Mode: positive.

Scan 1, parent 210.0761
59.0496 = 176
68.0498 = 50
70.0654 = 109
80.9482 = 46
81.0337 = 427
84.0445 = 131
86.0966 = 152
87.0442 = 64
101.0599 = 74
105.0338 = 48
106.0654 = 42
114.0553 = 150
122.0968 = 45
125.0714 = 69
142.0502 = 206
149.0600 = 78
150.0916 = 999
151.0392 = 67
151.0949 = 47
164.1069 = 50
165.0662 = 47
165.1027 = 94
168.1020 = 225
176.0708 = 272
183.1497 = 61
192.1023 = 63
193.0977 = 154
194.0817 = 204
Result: [M+H]+ of C10H11NO4; a weak lead is 1-(furan-2-ylmethyl)-5-oxopyrrolidine-2-carboxylic acid, O=C(O)C1CCC(=O)N1Cc1ccco1 or something close to it. It comes off at 124 s.
Chance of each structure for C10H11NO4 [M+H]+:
- 1-(furan-2-ylmethyl)-5-oxopyrrolidine-2-carboxylic acid, O=C(O)C1CCC(=O)N1Cc1ccco1: 0.37
- 1-(2-furylmethyl)-5-oxopyrrolidine-3-carboxylic acid, O=C(O)C1CC(=O)N(Cc2ccco2)C1: 0.05
- other: 0.58
Assigned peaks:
- 151.0392 = C8H7O3+
- 149.0600 = C9H9O2+
- 142.0502 = C6H8NO3+
- 122.0968 = C8H12N+
- 114.0553 = C5H8NO2+
- 106.0654 = C7H8N+
- 105.0338 = C7H5O+
- 101.0599 = C5H9O2+
- 87.0442 = C4H7O2+
- 84.0445 = C4H6NO+
- 81.0337 = C5H5O+
- 70.0654 = C4H8N+
- 68.0498 = C4H6N+
- 59.0496 = C3H7O+

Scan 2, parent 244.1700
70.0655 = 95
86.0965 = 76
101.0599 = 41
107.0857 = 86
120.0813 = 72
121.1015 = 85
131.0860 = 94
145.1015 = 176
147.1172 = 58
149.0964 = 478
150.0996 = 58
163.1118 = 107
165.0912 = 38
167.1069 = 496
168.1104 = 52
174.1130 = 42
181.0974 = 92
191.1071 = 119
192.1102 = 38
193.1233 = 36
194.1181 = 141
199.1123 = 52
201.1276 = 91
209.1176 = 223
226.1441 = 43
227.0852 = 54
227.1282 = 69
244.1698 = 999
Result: Best ion formula, uncertain: C16H22NO+. It comes off at 157 s.
Assigned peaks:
- 244.1698 = precursor
- 201.1276 = C14H17O+
- 199.1123 = C14H15O+
- 163.1118 = C11H15O+
- 149.0964 = C10H13O+
- 147.1172 = C11H15+
- 145.1015 = C11H13+
- 131.0860 = C10H11+
- 121.1015 = C9H13+
- 120.0813 = C8H10N+
- 107.0857 = C8H11+
- 86.0965 = C5H12N+
- 70.0655 = C4H8N+

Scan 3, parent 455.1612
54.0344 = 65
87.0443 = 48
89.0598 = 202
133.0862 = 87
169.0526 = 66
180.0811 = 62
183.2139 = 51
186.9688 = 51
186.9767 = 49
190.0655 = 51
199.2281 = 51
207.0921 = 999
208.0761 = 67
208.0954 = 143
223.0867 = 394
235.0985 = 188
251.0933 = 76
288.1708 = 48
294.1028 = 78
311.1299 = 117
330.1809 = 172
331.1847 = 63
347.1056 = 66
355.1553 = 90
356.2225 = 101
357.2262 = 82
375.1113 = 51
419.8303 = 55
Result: Best ion formula, uncertain: C22H24ClN6O3+. A better scan would help confirm this. It comes off at 194 s.
Assigned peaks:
- 355.1553 = C22H19N4O+
- 347.1056 = C20H16ClN4+
- 311.1299 = C20H15N4+
- 294.1028 = C20H12N3+
- 288.1708 = C16H22N3O2+
- 251.0933 = C14H11N4O+
- 235.0985 = C14H11N4+
- 223.0867 = C14H11N2O+
- 208.0761 = C14H10NO+
- 207.0921 = C14H11N2+
- 190.0655 = C14H8N+
- 180.0811 = C13H10N+
- 169.0526 = C8H10ClN2+
- 87.0443 = C4H7O2+
- 54.0344 = C3H4N+

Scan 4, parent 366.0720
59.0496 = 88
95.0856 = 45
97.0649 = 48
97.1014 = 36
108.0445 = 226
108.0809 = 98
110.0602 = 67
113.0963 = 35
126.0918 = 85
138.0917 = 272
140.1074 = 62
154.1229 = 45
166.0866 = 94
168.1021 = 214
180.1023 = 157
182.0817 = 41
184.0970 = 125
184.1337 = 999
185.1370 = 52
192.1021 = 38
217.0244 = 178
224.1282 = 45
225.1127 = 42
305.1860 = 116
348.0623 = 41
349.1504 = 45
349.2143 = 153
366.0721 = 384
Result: Best ion formula, uncertain: C16H14F2N3O3S+. This ion alone may not settle the call. It comes off at 190 s.

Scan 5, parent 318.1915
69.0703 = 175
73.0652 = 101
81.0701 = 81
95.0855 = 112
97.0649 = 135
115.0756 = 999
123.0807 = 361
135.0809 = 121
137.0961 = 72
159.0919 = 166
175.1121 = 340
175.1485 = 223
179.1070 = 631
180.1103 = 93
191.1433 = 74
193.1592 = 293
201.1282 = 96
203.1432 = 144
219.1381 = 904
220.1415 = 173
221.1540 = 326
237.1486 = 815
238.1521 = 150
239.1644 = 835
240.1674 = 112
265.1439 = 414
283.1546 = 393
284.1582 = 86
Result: Best ion formula, uncertain: C15H28NO6+. This ion alone may not settle the call. It comes off at 167 s.
Assigned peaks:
- 283.1546 = C15H23O5+
- 265.1439 = C15H21O4+
- 239.1644 = C14H23O3+
- 237.1486 = C14H21O3+
- 221.1540 = C14H21O2+
- 219.1381 = C14H19O2+
- 203.1432 = C14H19O+
- 201.1282 = C14H17O+
- 193.1592 = C13H21O+
- 191.1433 = C13H19O+
- 175.1485 = C13H19+
- 175.1121 = C12H15O+
- 137.0961 = C9H13O+
- 135.0809 = C9H11O+
- 123.0807 = C8H11O+
- 115.0756 = C6H11O2+
- 97.0649 = C6H9O+
- 95.0855 = C7H11+
- 81.0701 = C6H9+
- 73.0652 = C4H9O+
- 69.0703 = C5H9+

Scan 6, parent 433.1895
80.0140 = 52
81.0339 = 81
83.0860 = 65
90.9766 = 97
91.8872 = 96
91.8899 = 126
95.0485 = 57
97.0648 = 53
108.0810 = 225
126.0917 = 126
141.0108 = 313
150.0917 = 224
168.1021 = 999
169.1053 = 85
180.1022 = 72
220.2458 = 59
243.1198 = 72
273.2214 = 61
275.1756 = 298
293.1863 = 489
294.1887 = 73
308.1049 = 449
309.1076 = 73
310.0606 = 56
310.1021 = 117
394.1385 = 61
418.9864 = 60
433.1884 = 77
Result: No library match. No confident formula. Fragments with one fitting formula: 150.0917 C9H12NO+, 126.0917 C7H12NO+, 108.0810 C7H10N+, 97.0648 C6H9O+, 83.0860 C6H11+, 81.0339 C5H5O+. It comes off at 243 s.

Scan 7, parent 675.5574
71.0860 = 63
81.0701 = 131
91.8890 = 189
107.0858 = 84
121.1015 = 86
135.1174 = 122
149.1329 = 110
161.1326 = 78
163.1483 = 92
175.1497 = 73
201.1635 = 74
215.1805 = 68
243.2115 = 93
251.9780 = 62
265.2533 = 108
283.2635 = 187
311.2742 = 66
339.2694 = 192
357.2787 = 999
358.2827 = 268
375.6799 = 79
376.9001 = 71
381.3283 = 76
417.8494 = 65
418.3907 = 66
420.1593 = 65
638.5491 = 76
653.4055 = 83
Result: Ion C42H75O6+, likely [M+H]+ of C42H74O6; structure open. Likely class: Steroids and steroid derivatives. It comes off at 483 s.
Chance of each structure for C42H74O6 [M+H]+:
- CCCCCCC(O)CCCCCCCCCCC(=O)OC1CCC2(C)C(CCC3C2CC(O)C2(C)C(C(C)CCC(=O)O)CCC32)C1 (in silico): 0.08
- CCCCCCC(O)CCCCCCCCCCC(=O)OC1CCC2(C)C(C1)CC(O)C1C2CCC2(C)C(C(C)CCC(=O)O)CCC12 (in silico): 0.06
- other: 0.86
Assigned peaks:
- 357.2787 = C24H37O2+
- 339.2694 = C24H35O+
- 311.2742 = C23H35+
- 283.2635 = C18H35O2+
- 265.2533 = C18H33O+
- 243.2115 = C18H27+
- 215.1805 = C16H23+
- 201.1635 = C15H21+
- 163.1483 = C12H19+
- 161.1326 = C12H17+
- 149.1329 = C11H17+
- 135.1174 = C10H15+
- 121.1015 = C9H13+
- 107.0858 = C8H11+
- 81.0701 = C6H9+
- 71.0860 = C5H11+

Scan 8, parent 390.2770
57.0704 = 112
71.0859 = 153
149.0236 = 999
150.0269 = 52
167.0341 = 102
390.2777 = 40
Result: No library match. Formula candidates: C20H41NO4P+ (score 0.58, explains 73%). If right, neutral C20H40NO4P, [M+H]+. If C20H41NO4P+: main product ions: 71.0859 C5H11+, 57.0704 C4H9+. It comes off at 383 s.

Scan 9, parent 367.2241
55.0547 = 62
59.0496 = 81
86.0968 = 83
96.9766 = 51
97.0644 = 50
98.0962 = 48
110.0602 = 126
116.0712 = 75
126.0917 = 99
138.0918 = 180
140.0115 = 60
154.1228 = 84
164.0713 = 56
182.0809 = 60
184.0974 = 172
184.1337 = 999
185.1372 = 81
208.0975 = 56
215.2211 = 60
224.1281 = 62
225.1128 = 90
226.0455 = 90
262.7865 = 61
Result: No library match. No confident formula. Fragments with one fitting formula: 154.1228 C9H16NO+, 138.0918 C8H12NO+, 126.0917 C7H12NO+, 116.0712 C5H10NO2+, 110.0602 C6H8NO+, 86.0968 C5H12N+, 59.0496 C3H7O+, 55.0547 C4H7+. It comes off at 164 s.

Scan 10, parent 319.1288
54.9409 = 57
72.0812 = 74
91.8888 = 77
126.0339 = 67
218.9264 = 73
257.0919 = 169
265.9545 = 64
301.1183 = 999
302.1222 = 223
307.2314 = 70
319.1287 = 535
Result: Best ion formula, uncertain: C16H19N2O5+. It comes off at 75 s.
Assigned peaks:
- 319.1287 = precursor
- 301.1183 = C16H17N2O4+
- 257.0919 = C14H13N2O3+
- 72.0812 = C4H10N+

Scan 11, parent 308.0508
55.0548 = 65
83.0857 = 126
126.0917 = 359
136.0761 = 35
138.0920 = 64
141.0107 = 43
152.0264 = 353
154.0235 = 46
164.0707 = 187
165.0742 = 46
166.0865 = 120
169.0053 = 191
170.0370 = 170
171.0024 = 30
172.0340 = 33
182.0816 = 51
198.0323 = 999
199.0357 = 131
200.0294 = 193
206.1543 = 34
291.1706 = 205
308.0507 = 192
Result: [M+H]+ of C15H14ClNO2S, probably Clopidogrel carboxylic acid, O=C(O)C(c1ccccc1Cl)N1CCc2sccc2C1. Likely class: Carboxylic acids and derivatives. It comes off at 172 s.
Chance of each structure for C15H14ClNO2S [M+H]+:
- Clopidogrel carboxylic acid, O=C(O)C(c1ccccc1Cl)N1CCc2sccc2C1: 0.88
- other: 0.12
Assigned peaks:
- 308.0507 = precursor
- 200.0294 = C9H11ClNS+
- 198.0323 = C9H9ClNO2+
- 170.0370 = C8H9ClNO+
- 169.0053 = C8H6ClO2+ (piece *C(C(=O)O)c1ccccc1Cl)
- 166.0865 = C9H12NO2+
- 164.0707 = C9H10NO2+
- 152.0264 = C8H7ClN+
- 141.0107 = C7H6ClO+
- 138.0920 = C8H12NO+
- 126.0917 = C7H12NO+
- 83.0857 = C6H11+
- 55.0548 = C4H7+

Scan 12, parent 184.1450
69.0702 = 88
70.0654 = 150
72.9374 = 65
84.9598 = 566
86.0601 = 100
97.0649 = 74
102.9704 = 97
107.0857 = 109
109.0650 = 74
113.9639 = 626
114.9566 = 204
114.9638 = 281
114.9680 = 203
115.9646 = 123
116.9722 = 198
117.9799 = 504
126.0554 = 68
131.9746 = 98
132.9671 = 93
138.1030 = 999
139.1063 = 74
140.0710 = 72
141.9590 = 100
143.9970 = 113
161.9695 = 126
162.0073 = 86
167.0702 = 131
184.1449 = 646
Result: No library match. No confident formula. Losses from the precursor: C2H6O to 138.1030. Fragments with one fitting formula: 138.1030 C7H12N3+, 109.0650 C7H9O+, 107.0857 C8H11+, 97.0649 C6H9O+, 86.0601 C4H8NO+, 70.0654 C4H8N+, 69.0702 C5H9+. Often a marker: 70.0654 (proline immonium); isomers are possible. It comes off at 82 s.

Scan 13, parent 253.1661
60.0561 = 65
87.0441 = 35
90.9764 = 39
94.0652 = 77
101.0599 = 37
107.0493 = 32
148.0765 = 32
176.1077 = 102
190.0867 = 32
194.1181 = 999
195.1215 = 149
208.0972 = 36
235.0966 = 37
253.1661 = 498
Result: Best ion formula, uncertain: C12H21N4O2+. It comes off at 143 s.
Assigned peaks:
- 253.1661 = precursor
- 194.1181 = C11H16NO2+
- 176.1077 = C11H14NO+
- 94.0652 = C6H8N+

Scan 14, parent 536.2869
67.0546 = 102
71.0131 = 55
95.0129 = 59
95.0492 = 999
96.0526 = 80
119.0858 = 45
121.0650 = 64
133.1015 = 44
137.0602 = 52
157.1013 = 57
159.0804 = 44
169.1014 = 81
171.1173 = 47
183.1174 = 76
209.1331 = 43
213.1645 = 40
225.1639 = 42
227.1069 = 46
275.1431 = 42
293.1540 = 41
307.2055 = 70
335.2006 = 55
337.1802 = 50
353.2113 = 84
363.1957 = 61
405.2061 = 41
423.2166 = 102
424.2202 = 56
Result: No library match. No confident formula. Fragments with one fitting formula: 169.1014 C13H13+, 157.1013 C12H13+, 137.0602 C8H9O2+, 121.0650 C8H9O+, 95.0492 C6H7O+, 95.0129 C5H3O2+, 71.0131 C3H3O2+, 67.0546 C5H7+. It comes off at 234 s.
